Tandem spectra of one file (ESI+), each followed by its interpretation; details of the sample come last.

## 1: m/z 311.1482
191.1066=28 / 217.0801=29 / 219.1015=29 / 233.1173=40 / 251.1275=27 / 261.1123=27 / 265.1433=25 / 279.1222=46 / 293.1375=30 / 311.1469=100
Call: Neutral losses: H2O to 293.1375, CH4O to 279.1222, CH2O2 to 265.1433, C2H4O2 to 251.1275. Retention 400 s.

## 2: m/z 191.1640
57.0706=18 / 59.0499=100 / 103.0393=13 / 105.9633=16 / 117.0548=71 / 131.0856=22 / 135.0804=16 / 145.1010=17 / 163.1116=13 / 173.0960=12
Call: Likely formula C10H22O3 ([M+H]+, ion C10H23O3+). Retention 401 s.

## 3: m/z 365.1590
227.1064=17 = C15H15O2+ / 245.1172=20 = C15H17O3+ / 259.1331=21 = C16H19O3+ / 273.1118=24 = C16H17O4+ / 287.1277=31 = C17H19O4+ / 305.1369=27 / 319.1535=24 / 333.1322=29 / 347.1486=29 = C19H23O6+ / 365.1583=100 = precursor
Call: Likely formula C19H24O7 ([M+H]+, ion C19H25O7+). Estimated probability 0.86. Retention 402 s.

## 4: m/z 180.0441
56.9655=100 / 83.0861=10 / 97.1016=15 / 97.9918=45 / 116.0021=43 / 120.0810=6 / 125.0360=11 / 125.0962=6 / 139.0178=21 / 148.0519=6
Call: Reads as calcium adduct ion (CaC6H10N3O+). Estimated probability 0.90. Retention 403 s.

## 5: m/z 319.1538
199.1116=20 = C14H15O+ / 213.1272=28 = C15H17O+ / 215.7989=27 / 241.1220=48 = C16H17O2+ / 255.1377=54 = C17H19O2+ / 259.0964=24 = C15H15O4+ / 259.1325=39 = C16H19O3+ / 273.1482=28 = C17H21O3+ / 301.1429=100 / 319.1527=95 = precursor
Call: The ion is C18H23O5+. Estimated probability 1.00. Retention 403 s.

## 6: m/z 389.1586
214.8448=100 / 285.1486=31 = C18H21O3+ / 313.1428=38 / 327.1588=32 = C20H23O4+ / 331.1158=29 / 331.1523=34 / 341.1376=28 / 345.1693=32 = C20H25O5+ / 359.1469=36 / 373.1634=63
Call: Tentative composition C21H25O7+. A better scan would help confirm this. Estimated probability 0.85. Retention 404 s.

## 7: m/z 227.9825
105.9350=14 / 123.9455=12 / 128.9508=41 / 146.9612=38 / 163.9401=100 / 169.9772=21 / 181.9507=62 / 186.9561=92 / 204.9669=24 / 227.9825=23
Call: Reads as inorganic or metal-containing ion. Estimated probability 0.80. Retention 408 s.

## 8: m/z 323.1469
121.0649=53 = C8H9O+ / 169.0858=9 = C9H13O3+ / 217.1222=8 = C14H17O2+ / 217.2050=10 / 231.1015=10 = C14H15O3+ / 245.1171=14 = C15H17O3+ / 263.1274=11 = C15H19O4+ / 291.1219=9 / 305.1497=9 / 323.1461=100 = precursor
Call: Tentative composition C15H24NaO6+. Another ion of the same compound would help confirm this. Estimated probability 0.81. Retention 409 s.

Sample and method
Source given for the study: environmental samples
Method: laboratory 8
Extract: PPL solid-phase extraction
Material: algae extract 15% in marine DOM
Study: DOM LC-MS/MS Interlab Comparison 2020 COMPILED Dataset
